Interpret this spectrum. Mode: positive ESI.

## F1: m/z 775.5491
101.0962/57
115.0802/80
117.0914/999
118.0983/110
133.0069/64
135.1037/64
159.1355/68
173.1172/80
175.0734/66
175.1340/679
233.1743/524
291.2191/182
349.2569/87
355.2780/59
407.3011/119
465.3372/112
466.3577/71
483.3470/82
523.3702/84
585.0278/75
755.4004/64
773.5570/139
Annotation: Fragments with one fitting formula: 173.1172 C9H17O3+, 118.0983 C4H12N3O+, 117.0914 C6H13O2+, 101.0962 C6H13O+. No confident formula. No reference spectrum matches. RT = 350 s

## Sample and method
MS platform: maXis
Study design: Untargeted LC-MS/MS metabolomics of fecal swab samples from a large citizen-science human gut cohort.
Run type: blank
Data set: AmericanGut3K dataset
Tags: Fecal
